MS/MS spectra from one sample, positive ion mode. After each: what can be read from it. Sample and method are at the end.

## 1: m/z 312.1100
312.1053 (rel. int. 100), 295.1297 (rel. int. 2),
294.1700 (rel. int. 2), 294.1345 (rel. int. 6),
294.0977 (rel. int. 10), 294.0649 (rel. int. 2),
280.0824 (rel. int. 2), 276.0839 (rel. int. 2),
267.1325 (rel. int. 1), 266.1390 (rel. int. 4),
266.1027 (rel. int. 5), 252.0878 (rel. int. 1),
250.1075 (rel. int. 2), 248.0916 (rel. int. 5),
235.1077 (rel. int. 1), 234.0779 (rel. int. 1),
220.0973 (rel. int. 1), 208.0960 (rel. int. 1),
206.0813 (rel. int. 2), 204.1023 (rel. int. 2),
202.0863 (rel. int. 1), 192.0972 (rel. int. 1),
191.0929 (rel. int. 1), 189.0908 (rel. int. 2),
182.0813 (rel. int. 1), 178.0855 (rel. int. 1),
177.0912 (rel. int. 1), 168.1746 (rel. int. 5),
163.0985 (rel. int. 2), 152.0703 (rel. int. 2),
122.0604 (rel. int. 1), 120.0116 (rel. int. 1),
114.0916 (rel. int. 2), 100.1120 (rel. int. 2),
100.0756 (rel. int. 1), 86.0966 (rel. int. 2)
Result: Precursor loses C2H4O2 to 252.0878. Low-mass fragments fit 152.0703 C8H10NO2+, 122.0604 C7H8NO+, 114.0916 C6H12NO+, 100.1120 C6H14N+, 100.0756 C5H10NO+, 86.0966 C5H12N+. No confident formula. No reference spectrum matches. Elutes at 158 s.

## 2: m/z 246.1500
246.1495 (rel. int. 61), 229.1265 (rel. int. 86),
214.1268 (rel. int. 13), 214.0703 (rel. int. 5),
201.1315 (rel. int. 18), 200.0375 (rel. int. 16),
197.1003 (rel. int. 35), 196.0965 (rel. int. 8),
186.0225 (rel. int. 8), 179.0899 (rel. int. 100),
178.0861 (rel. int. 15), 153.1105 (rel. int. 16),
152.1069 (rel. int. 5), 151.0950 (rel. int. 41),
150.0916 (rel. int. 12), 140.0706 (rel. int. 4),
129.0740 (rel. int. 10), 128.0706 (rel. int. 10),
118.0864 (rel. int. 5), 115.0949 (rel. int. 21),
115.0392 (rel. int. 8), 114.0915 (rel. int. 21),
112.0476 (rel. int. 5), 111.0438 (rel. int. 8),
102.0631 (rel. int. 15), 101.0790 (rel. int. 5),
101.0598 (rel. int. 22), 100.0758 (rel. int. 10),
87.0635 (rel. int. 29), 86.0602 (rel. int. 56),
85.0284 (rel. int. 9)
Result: Low-mass fragments fit 150.0916 C9H12NO+, 128.0706 C6H10NO2+, 114.0915 C6H12NO+, 111.0438 C6H7O2+, 101.0598 C5H9O2+, 100.0758 C5H10NO+, 86.0602 C4H8NO+, 85.0284 C4H5O2+. No confident formula. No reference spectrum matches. Elutes at 164 s.

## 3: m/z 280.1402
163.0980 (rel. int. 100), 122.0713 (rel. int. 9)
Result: Candidate ion formulas, none certain: C12H18N5O3+, score 0.68. If right, neutral C12H17N5O3, [M+H]+. If C12H18N5O3+: peaks explained: 163.0980 C8H11N4+, 122.0713 C6H8N3+. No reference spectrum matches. Elutes at 164 s.

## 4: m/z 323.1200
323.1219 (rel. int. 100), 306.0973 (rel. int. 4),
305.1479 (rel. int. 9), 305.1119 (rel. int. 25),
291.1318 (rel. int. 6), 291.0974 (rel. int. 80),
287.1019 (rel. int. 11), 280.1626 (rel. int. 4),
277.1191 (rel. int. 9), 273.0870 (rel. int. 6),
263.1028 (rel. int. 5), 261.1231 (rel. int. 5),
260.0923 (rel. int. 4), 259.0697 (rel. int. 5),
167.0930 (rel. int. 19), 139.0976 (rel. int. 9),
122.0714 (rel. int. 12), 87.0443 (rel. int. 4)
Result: Low-mass fragments fit 122.0714 C6H8N3+. No confident formula. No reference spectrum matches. Elutes at 165 s.

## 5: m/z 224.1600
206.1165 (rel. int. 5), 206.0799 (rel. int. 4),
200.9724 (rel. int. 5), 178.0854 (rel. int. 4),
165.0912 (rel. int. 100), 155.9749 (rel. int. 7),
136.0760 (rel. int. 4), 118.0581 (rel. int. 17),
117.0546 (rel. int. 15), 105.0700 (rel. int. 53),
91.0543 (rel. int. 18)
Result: No confident formula. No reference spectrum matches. Elutes at 166 s.

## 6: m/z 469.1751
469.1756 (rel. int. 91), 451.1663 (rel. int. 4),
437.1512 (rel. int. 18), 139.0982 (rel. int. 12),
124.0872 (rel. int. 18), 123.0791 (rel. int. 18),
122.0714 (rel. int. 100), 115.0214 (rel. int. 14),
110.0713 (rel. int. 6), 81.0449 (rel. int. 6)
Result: Low-mass fragments fit 139.0982 C6H11N4+, 124.0872 C6H10N3+, 122.0714 C6H8N3+, 110.0713 C5H8N3+, 81.0449 C4H5N2+. Candidate ion formulas, none certain: C20H29N4O7S+, score 0.33. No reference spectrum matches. Elutes at 169 s.

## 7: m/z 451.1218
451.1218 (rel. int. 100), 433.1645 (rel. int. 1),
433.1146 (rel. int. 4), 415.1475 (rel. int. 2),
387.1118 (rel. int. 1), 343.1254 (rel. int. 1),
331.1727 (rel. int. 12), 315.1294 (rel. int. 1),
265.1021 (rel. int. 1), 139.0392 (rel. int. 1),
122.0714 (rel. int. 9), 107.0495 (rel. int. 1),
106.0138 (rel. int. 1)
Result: Low-mass fragments fit 139.0392 C7H7O3+, 122.0714 C6H8N3+, 107.0495 C7H7O+. No confident formula. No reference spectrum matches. Elutes at 173 s.

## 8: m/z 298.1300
298.1281 (rel. int. 77) "precursor", 280.1185 (rel. int. 6) "C14H18NO5+ loss of H2O",
253.1647 (rel. int. 92), 252.1233 (rel. int. 25) "C13H18NO4+ loss of CH2O2",
238.1074 (rel. int. 11) "C12H16NO4+ loss of C2H4O2", 220.0973 (rel. int. 4) "C12H14NO3+ loss of C2H6O3",
208.1335 (rel. int. 14) "C12H18NO2+ loss of C2H2O4", 207.1015 (rel. int. 10) "C12H15O3+ loss of C2H5NO3",
195.1229 (rel. int. 100), 192.1021 (rel. int. 8) "C11H14NO2+",
177.1125 (rel. int. 15) "C8H17O4+", 175.0758 (rel. int. 8) "C11H11O2+",
165.0910 (rel. int. 8) "C10H13O2+", 151.0968 (rel. int. 12) "C6H15O4+",
147.0806 (rel. int. 6) "C10H11O+", 133.0860 (rel. int. 58) "C6H13O3+",
107.0704 (rel. int. 7) "C4H11O3+", 89.0598 (rel. int. 93) "C4H9O2+",
87.0441 (rel. int. 7) "C4H7O2+"
Result: Best ion formula, uncertain: C14H20NO6+. Elutes at 179 s.

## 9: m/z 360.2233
307.1751 (rel. int. 5) "C14H27O7+ loss of 2 H2O + NH3", 219.1231 (rel. int. 10),
175.0971 (rel. int. 5) "C8H15O4+", 131.0704 (rel. int. 24) "C6H11O3+",
113.0598 (rel. int. 7) "C6H9O2+", 89.0599 (rel. int. 10) "C4H9O2+",
87.0442 (rel. int. 100) "C4H7O2+"
Result: Best ion formula, uncertain: C14H34NO9+. This ion alone may not settle the call. Elutes at 181 s.

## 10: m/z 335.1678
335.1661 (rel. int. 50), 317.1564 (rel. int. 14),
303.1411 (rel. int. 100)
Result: Precursor loses H2O to 317.1564, CH4O to 303.1411. Candidate ion formulas, none certain: C13H28NaO8+, score 0.52; C19H27O3S+, score 0.32. If right, neutral C13H28O8, [M+Na]+. If C13H28NaO8+: fragment formulas: 317.1564 C13H26NaO7+, 303.1411 C12H24NaO7+. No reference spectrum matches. Elutes at 185 s.

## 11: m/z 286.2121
286.2104 (rel. int. 24) "precursor", 269.1858 (rel. int. 76) "C14H25N2O3+ loss of NH3",
268.1189 (rel. int. 12), 254.1033 (rel. int. 8),
251.0919 (rel. int. 4), 241.0720 (rel. int. 40),
236.0930 (rel. int. 4), 228.1590 (rel. int. 15) "C12H22NO3+ loss of C2H6N2",
210.1491 (rel. int. 23) "C12H20NO2+ loss of C2H8N2O", 208.0970 (rel. int. 8),
195.1132 (rel. int. 19), 170.0717 (rel. int. 11),
159.1495 (rel. int. 15) "C8H19N2O+", 142.1228 (rel. int. 100) "C8H16NO+",
128.0707 (rel. int. 9) "C6H10NO2+", 111.0443 (rel. int. 4) "C6H7O2+",
100.1122 (rel. int. 31) "C6H14N+"
Result: Likely formula C14H27N3O3 ([M+H]+, ion C14H28N3O3+). Elutes at 195 s.

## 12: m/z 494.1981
188.0920 (rel. int. 100) "C8H14NO4+", 174.0763 (rel. int. 58) "C7H12NO4+",
146.0814 (rel. int. 14) "C6H12NO3+", 128.0708 (rel. int. 27) "C6H10NO2+",
102.0550 (rel. int. 36) "C4H8NO2+", 100.0758 (rel. int. 9) "C5H10NO+"
Result: Best ion formula, uncertain: C19H32N3O12+. Elutes at 198 s.

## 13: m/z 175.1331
152.0595 (rel. int. 12), 151.9376 (rel. int. 10),
147.0808 (rel. int. 32), 147.0446 (rel. int. 9),
139.0517 (rel. int. 36), 138.0258 (rel. int. 8),
133.1010 (rel. int. 10), 131.0361 (rel. int. 11),
130.0467 (rel. int. 8), 129.0701 (rel. int. 20),
119.0861 (rel. int. 11), 117.0911 (rel. int. 66) "C6H13O2+ loss of C3H6O",
115.1314 (rel. int. 63), 115.0754 (rel. int. 87) "C6H11O2+ loss of C3H8O",
114.1279 (rel. int. 14), 105.0703 (rel. int. 15) "C8H9+ loss of CH10O3",
101.0599 (rel. int. 18) "C5H9O2+ loss of C4H10O", 99.0804 (rel. int. 11) "C6H11O+ loss of C3H8O2",
97.0651 (rel. int. 100) "C6H9O+ loss of C3H10O2", 92.9502 (rel. int. 9),
91.0545 (rel. int. 20) "C7H7+ loss of C2H12O3", 87.0444 (rel. int. 17) "C4H7O2+ loss of C5H12O",
83.0496 (rel. int. 10) "C5H7O+ loss of C4H12O2", 81.0703 (rel. int. 41) "C6H9+ loss of C3H10O3",
79.0545 (rel. int. 11) "C6H7+ loss of C3H12O3", 75.0444 (rel. int. 20) "C3H7O2+"
Result: Likely formula C9H18O3 ([M+H]+, ion C9H19O3+). Elutes at 205 s.
Candidates for C9H18O3 [M+H]+, with the chance of each: 1-prop-2-enoxy-3-propoxypropan-2-ol, C=CCOCC(O)COCCC (0.22); none of these (0.78)

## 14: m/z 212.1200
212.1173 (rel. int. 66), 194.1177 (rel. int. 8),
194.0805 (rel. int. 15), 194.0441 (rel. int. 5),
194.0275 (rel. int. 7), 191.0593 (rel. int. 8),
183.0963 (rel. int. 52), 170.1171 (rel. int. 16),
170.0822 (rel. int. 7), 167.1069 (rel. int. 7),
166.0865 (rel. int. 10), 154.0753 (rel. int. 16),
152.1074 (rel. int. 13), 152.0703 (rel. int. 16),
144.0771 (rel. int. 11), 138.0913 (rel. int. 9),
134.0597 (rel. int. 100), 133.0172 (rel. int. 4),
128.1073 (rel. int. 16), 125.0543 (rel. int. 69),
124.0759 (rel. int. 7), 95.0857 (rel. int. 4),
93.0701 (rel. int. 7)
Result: Low-mass fragments fit 93.0701 C7H9+. No confident formula. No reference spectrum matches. Elutes at 208 s.

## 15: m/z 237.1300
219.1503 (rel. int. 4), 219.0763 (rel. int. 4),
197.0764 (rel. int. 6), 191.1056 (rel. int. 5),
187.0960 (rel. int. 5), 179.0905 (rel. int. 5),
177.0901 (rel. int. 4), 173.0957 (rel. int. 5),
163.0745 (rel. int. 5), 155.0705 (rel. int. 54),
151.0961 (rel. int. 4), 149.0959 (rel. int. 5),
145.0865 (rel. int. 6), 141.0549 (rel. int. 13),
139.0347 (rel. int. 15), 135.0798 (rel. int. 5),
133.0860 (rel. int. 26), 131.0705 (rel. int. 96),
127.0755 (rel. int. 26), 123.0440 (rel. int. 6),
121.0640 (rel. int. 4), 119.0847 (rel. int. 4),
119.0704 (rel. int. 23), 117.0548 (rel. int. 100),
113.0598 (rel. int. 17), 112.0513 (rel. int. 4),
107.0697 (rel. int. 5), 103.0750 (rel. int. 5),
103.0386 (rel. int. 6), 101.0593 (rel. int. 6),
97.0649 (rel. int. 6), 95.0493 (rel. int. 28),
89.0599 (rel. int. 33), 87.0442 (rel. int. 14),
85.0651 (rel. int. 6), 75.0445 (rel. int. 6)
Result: Low-mass fragments fit 97.0649 C6H9O+, 95.0493 C6H7O+, 85.0651 C5H9O+. No confident formula. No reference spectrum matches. Elutes at 210 s.

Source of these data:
Source: Pseudo-nitzschia delicatissima
Instrument: Q-Exactive
Preparation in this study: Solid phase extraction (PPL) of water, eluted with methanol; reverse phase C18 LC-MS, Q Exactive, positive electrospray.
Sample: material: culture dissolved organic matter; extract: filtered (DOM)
Data set: Pseudonitzschia Metabolomes
